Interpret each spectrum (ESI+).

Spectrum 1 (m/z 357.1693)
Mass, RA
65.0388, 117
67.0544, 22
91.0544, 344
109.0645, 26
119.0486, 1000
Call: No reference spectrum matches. No confident formula. Fragments with one fitting formula: 91.0544 C7H7+, 65.0388 C5H5+. Often a marker: 91.0544 (benzyl or tropylium); isomers are possible. Retention 214 s.

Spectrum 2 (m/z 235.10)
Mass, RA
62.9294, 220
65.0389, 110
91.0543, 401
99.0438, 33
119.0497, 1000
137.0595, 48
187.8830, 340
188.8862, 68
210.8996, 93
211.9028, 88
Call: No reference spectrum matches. No confident formula. Fragments with one fitting formula: 91.0543 C7H7+, 65.0389 C5H5+. Often a marker: 91.0543 (benzyl or tropylium); isomers are possible. Retention 215 s.

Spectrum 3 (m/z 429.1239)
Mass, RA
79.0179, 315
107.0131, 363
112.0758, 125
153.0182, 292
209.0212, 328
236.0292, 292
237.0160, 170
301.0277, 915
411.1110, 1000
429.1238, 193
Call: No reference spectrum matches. No confident formula. Fragments with one fitting formula: 112.0758 C6H10NO+, 79.0179 C5H3O+. Retention 215 s.

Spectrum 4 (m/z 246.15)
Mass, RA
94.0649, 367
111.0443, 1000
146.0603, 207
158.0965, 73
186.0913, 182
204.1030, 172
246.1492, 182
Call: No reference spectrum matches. No confident formula. Fragments with one fitting formula: 158.0965 C11H12N+, 111.0443 C6H7O2+, 94.0649 C6H8N+. Retention 217 s.

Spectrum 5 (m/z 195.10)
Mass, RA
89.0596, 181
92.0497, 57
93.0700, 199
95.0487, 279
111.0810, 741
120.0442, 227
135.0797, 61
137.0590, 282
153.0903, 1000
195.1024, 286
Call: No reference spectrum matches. No confident formula. Fragments with one fitting formula: 95.0487 C6H7O+, 93.0700 C7H9+, 89.0596 C4H9O2+. Often a marker: 89.0596 (polyethylene glycol unit); isomers are possible. Retention 217 s.

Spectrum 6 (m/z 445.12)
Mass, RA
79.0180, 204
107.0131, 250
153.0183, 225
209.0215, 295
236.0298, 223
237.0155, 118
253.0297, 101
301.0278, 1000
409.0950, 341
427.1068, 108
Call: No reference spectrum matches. No confident formula. Fragments with one fitting formula: 79.0180 C5H3O+. Retention 217 s.

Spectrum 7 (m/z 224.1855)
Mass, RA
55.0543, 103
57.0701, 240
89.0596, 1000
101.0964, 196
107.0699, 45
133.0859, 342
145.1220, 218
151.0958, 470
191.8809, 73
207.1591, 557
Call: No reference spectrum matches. No confident formula. Retention 220 s.

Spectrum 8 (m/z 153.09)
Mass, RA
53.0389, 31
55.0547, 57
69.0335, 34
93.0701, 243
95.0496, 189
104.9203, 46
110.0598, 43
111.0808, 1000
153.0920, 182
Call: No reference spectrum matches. No confident formula. Fragments with one fitting formula: 111.0808 C7H11O+, 95.0496 C6H7O+, 93.0701 C7H9+, 55.0547 C4H7+. Retention 220 s.

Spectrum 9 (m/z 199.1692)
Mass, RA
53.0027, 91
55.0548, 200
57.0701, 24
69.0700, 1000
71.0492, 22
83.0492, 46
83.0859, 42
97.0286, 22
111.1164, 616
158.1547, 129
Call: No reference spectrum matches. No confident formula. Fragments with one fitting formula: 111.1164 C8H15+, 69.0700 C5H9+. Retention 221 s.

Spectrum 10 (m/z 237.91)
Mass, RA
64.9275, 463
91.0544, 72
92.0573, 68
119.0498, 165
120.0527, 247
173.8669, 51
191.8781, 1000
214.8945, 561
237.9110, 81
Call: Likely inorganic or metal-containing ion. Retention 222 s.

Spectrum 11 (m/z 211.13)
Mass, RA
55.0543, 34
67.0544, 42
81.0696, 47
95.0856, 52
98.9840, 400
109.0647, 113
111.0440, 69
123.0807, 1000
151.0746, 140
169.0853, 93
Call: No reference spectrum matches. No confident formula. Retention 222 s.

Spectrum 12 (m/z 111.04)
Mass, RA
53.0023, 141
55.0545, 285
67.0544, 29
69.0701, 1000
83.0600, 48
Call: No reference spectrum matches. No confident formula. Fragments with one fitting formula: 55.0545 C4H7+. Retention 222 s.

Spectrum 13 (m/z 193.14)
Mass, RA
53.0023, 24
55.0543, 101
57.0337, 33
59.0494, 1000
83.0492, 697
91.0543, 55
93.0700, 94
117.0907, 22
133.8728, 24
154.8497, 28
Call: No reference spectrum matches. No confident formula. Retention 223 s.

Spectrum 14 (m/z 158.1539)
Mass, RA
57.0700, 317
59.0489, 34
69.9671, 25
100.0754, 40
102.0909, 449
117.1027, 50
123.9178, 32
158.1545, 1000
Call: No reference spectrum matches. No confident formula. Fragments with one fitting formula: 102.0909 C5H12NO+, 100.0754 C5H10NO+, 59.0489 C3H7O+, 57.0700 C4H9+. Retention 223 s.

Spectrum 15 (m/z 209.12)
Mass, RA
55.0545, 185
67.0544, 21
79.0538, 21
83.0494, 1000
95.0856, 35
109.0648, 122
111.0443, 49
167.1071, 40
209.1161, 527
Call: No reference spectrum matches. No confident formula. Retention 225 s.

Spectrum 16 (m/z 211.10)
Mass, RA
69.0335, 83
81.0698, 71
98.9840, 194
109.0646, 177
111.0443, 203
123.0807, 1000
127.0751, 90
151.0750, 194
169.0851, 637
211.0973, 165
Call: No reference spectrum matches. No confident formula. Fragments with one fitting formula: 81.0698 C6H9+. Retention 225 s.

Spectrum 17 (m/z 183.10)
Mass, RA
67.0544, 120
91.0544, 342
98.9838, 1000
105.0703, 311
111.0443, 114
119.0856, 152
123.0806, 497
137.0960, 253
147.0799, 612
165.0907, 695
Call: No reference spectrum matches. No confident formula. Fragments with one fitting formula: 137.0960 C9H13O+, 123.0806 C8H11O+, 119.0856 C9H11+, 111.0443 C6H7O2+, 105.0703 C8H9+, 91.0544 C7H7+, 67.0544 C5H7+. Often a marker: 91.0544 (benzyl or tropylium); isomers are possible. Retention 227 s.

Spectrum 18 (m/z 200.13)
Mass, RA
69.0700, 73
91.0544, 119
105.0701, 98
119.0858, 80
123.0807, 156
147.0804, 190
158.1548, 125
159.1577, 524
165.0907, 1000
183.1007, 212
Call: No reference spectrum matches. No confident formula. Fragments with one fitting formula: 123.0807 C8H11O+, 69.0700 C5H9+. Retention 227 s.

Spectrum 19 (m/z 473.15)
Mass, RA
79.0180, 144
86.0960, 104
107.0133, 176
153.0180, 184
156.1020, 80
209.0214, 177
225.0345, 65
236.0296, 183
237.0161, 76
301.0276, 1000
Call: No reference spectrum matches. No confident formula. Fragments with one fitting formula: 156.1020 C8H14NO2+, 86.0960 C5H12N+, 79.0180 C5H3O+. Retention 227 s.

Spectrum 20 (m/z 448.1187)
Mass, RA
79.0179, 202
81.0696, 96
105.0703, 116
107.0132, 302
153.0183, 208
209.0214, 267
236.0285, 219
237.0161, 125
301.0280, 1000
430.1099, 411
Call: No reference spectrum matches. No confident formula. Fragments with one fitting formula: 105.0703 C8H9+, 81.0696 C6H9+, 79.0179 C5H3O+. Retention 228 s.

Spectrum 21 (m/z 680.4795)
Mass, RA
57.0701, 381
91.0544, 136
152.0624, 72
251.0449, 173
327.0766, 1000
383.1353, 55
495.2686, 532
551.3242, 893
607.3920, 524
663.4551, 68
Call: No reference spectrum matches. No confident formula. Fragments with one fitting formula: 91.0544 C7H7+, 57.0701 C4H9+. Retention 229 s.

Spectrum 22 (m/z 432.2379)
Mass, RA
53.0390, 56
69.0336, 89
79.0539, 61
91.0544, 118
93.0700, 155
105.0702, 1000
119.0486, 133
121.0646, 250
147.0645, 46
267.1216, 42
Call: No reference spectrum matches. No confident formula. Fragments with one fitting formula: 121.0646 C8H9O+, 119.0486 C8H7O+, 105.0702 C8H9+, 93.0700 C7H9+, 91.0544 C7H7+, 79.0539 C6H7+, 69.0336 C4H5O+, 53.0390 C4H5+. Retention 229 s.

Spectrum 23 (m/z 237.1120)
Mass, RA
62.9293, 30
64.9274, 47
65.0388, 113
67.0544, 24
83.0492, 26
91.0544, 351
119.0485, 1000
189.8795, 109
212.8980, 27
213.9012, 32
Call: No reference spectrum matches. No confident formula. Fragments with one fitting formula: 91.0544 C7H7+, 65.0388 C5H5+. Often a marker: 91.0544 (benzyl or tropylium); isomers are possible. Retention 230 s.

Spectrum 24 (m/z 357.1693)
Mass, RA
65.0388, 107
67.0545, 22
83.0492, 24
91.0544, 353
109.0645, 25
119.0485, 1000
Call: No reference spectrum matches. No confident formula. Fragments with one fitting formula: 91.0544 C7H7+, 65.0388 C5H5+. Often a marker: 91.0544 (benzyl or tropylium); isomers are possible. Retention 230 s.

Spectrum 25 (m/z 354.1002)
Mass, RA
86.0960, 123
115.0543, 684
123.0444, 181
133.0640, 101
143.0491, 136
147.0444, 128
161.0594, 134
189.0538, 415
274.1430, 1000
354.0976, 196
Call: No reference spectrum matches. No confident formula. Fragments with one fitting formula: 123.0444 C7H7O2+, 115.0543 C9H7+, 86.0960 C5H12N+. Retention 230 s.

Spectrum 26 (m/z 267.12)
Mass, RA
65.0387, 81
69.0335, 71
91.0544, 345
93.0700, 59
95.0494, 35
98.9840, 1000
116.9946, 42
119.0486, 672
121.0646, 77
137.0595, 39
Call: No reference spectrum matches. No confident formula. Fragments with one fitting formula: 93.0700 C7H9+, 91.0544 C7H7+, 69.0335 C4H5O+, 65.0387 C5H5+. Often a marker: 91.0544 (benzyl or tropylium); isomers are possible. Retention 231 s.

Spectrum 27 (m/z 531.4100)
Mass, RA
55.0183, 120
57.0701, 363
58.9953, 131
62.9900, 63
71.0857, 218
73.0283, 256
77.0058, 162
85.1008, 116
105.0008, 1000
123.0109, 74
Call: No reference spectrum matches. No confident formula. Fragments with one fitting formula: 85.1008 C6H13+, 73.0283 C3H5O2+, 71.0857 C5H11+, 57.0701 C4H9+, 55.0183 C3H3O+. Retention 232 s.

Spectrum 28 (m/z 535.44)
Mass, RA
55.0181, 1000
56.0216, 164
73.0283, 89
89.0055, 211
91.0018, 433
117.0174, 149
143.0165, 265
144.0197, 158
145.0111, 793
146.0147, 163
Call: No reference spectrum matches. No confident formula. Fragments with one fitting formula: 73.0283 C3H5O2+, 55.0181 C3H3O+. Retention 232 s.

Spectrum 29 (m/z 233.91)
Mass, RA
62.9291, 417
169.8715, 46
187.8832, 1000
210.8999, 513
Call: Likely inorganic or metal-containing ion. Retention 233 s.

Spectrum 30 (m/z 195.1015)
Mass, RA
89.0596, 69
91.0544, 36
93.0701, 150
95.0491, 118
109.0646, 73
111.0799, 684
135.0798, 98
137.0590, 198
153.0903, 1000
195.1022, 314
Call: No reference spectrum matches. No confident formula. Fragments with one fitting formula: 111.0799 C7H11O+, 109.0646 C7H9O+, 95.0491 C6H7O+, 93.0701 C7H9+, 89.0596 C4H9O2+. Retention 233 s.

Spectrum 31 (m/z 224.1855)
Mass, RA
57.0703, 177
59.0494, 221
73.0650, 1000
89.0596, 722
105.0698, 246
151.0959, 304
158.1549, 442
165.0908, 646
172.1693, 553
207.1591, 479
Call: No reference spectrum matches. No confident formula. Fragments with one fitting formula: 172.1693 C10H22NO+. Retention 236 s.

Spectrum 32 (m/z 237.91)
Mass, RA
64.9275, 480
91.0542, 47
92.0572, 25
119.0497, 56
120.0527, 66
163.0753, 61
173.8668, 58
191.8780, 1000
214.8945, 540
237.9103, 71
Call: Likely inorganic or metal-containing ion. Retention 238 s.

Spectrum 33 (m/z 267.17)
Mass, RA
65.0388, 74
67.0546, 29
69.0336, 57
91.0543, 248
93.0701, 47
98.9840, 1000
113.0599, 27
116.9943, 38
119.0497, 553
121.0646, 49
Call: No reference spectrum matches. No confident formula. Fragments with one fitting formula: 91.0543 C7H7+, 69.0336 C4H5O+, 65.0388 C5H5+. Often a marker: 91.0543 (benzyl or tropylium); isomers are possible. Retention 239 s.

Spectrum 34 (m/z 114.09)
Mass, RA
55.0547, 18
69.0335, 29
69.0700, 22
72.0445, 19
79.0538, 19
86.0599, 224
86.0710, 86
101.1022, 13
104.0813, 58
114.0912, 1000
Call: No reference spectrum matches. No confident formula. Fragments with one fitting formula: 86.0710 C3H8N3+, 86.0599 C4H8NO+, 72.0445 C3H6NO+, 69.0700 C5H9+, 69.0335 C4H5O+, 55.0547 C4H7+. Retention 240 s.

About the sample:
Sample origin: Homo sapiens
Acquired on: Q Exactive
Study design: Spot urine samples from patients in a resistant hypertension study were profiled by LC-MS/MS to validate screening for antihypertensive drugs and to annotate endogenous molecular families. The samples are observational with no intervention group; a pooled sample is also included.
Sample metadata: smoking: ExSmoker; material: urine; clinical group: resistant hypertension patients; method: pHILIC, Q Exactive, positive mode MS/MS; extract: chloroform/methanol/water (1:3:1)
Data set: Urine LC-MS/MS data used for Antihypertensive Drug Screening Validation Study
